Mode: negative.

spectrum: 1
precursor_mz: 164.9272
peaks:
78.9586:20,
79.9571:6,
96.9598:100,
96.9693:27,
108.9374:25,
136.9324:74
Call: Likely inorganic or metal-containing ion. Estimated probability 0.80. tR 7.1 min. Energy setting: 40.

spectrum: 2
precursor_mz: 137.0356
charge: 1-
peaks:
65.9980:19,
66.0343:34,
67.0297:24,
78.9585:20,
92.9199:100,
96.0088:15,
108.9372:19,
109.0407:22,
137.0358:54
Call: Ion formula C6H5N2O2-; adduct and structure open. The spectrum may be mixed. tR 7.1 min. Energy setting: 40.

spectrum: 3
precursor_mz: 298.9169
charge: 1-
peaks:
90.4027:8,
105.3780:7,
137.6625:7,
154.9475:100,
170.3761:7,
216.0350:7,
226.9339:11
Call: Likely inorganic or metal-containing ion. Estimated probability 0.80. tR 7.2 min. Energy setting: 40.

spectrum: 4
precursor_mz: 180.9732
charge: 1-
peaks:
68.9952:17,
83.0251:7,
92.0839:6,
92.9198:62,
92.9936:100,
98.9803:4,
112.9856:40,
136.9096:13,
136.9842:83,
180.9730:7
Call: Likely inorganic or metal-containing ion. Estimated probability 0.80. tR 7.2 min. Energy setting: 40.

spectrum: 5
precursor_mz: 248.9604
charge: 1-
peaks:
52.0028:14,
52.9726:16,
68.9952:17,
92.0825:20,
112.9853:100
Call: Likely inorganic or metal-containing ion. This scan alone may not settle the call. Estimated probability 0.78. tR 7.2 min. Energy setting: 40.

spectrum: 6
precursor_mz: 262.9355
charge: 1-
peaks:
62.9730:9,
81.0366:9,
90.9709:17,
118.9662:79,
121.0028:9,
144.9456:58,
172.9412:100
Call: Likely inorganic or metal-containing ion. Estimated probability 0.80. tR 7.2 min. Energy setting: 40.

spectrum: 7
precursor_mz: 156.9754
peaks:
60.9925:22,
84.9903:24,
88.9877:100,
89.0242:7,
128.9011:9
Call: Likely magnesium adduct ion: MgC5H2O3Na-. Estimated probability 0.51. tR 7.2 min. Energy setting: 40.

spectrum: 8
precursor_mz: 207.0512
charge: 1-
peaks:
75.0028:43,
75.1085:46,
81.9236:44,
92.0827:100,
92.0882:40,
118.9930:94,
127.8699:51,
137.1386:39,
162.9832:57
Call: Ion formula C7H11O7-; adduct and structure open. This scan alone may not settle the call. Much of the strong signal is not assigned to this ion. tR 7.2 min. Energy setting: 40.

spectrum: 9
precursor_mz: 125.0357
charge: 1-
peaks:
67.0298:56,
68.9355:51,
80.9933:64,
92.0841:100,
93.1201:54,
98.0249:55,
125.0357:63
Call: Tentative composition C5H5N2O2-. Much of the strong signal is not assigned to this ion. tR 7.2 min. Energy setting: 40.

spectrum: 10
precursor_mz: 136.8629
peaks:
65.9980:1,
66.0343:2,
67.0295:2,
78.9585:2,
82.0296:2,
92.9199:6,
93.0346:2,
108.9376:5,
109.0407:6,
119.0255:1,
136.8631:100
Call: No annotation. tR 7.3 min. Energy setting: 40.

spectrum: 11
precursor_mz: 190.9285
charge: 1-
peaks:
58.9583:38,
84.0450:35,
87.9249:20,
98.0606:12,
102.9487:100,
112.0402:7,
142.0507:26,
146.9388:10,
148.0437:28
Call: Likely iron adduct ion: FeC2N4O2Na-. Estimated probability 0.57. tR 7.3 min. Energy setting: 40.

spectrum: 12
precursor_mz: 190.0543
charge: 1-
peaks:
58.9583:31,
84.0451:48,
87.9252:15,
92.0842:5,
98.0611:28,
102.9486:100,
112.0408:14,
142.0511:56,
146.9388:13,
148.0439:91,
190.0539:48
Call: Ion formula C7H12NO3S-; adduct and structure open. Likely class: Carboxylic acids and derivatives. Estimated probability 1.00. tR 7.3 min. Energy setting: 40.
Assigned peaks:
  190.0539 C7H12NO3S- precursor
  148.0439 C5H10NO2S- loss of C2H2O
  142.0511 C6H8NO3- loss of CH4S
  112.0408 C5H6NO2- loss of C2H6OS
  98.0611 C5H8NO- loss of C2H4O2S
  84.0451 C4H6NO-

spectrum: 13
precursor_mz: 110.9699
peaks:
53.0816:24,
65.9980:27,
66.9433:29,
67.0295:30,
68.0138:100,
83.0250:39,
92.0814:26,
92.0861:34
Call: Not annotated. tR 7.3 min. Energy setting: 40.

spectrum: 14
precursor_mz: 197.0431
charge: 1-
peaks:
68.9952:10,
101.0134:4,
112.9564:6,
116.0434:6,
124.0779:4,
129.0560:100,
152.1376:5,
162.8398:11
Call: Tentative composition C7H10NaO5-. This ion alone may not settle the call. Estimated probability 0.82. tR 7.3 min. Energy setting: 40.
Assigned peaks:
  129.0560 C6H9O3- loss of CHNaO2
  68.9952 CH2NaO2-

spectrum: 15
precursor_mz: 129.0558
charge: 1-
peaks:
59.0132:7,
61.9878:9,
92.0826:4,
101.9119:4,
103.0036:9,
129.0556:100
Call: Ion formula C6H9O3-; adduct and structure open. This scan alone may not settle the call. tR 7.3 min. Energy setting: 40.

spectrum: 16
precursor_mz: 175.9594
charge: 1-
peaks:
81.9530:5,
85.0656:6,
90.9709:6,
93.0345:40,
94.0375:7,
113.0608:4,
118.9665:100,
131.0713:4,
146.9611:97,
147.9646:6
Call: Likely inorganic or metal-containing ion. Estimated probability 0.80. tR 7.3 min. Energy setting: 40.

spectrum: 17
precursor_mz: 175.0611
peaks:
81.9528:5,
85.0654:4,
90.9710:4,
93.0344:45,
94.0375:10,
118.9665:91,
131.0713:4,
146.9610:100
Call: Ion formula C7H11O5-; adduct and structure open. Much of the strong signal is not assigned to this ion. The spectrum may be mixed. tR 7.3 min. Energy setting: 40.

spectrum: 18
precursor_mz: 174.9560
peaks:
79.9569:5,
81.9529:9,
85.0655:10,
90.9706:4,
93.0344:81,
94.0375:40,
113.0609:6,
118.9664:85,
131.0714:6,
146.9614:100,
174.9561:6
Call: Likely inorganic or metal-containing ion. Estimated probability 0.80. tR 7.4 min. Energy setting: 40.

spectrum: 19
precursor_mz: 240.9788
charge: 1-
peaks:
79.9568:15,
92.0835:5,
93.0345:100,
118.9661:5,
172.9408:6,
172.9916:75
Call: Likely Phenylsulfate, O=S(=O)(O)Oc1ccccc1 (C6H6O4S, [M-H+HCOONa]-). This ion alone may not settle the call. Estimated probability 0.74. tR 7.4 min. Energy setting: 40.
Assigned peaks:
  172.9916 C6H5O4S- loss of CHNaO2
  93.0345 C6H5O- from *Oc1ccccc1

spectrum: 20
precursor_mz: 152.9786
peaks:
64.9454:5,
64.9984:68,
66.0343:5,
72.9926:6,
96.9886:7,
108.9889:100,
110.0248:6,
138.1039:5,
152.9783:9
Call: Likely inorganic or metal-containing ion. This scan alone may not settle the call. Estimated probability 0.74. tR 7.4 min. Energy setting: 40.

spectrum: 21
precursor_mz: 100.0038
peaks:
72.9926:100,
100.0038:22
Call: C3H2NO3-; most likely C3H3NO3 as [M-H]-. No structure assigned. This scan alone may not settle the call. Estimated probability 0.72. tR 7.4 min. Energy setting: 40.
Assigned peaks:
  100.0038 C3H2NO3- precursor
  72.9926 C2HO3- loss of HCN
Possible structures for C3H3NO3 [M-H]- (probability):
  4-hydroxy-2H-1,2-oxazol-5-one, O=c1o[nH]cc1O (8%)
  2-cyano-2-hydroxyacetic acid, N#CC(O)C(=O)O (in silico) (5%)
  1,3-oxazole-4,5-diol, Oc1ncoc1O (3%)
  none of these (84%)

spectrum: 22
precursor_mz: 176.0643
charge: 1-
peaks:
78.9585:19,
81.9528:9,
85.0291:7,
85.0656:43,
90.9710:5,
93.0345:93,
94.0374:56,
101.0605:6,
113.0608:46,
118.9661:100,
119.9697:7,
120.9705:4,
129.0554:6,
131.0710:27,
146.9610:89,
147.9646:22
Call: Ion formula C7H11O5-; adduct and structure open. The selected precursor is its M+1 isotope peak. tR 7.4 min. Energy setting: 40.

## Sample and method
Source: Canis lupus familiaris
MS platform: Thermo Q Exactive Orbitrap
Material: serum
Sample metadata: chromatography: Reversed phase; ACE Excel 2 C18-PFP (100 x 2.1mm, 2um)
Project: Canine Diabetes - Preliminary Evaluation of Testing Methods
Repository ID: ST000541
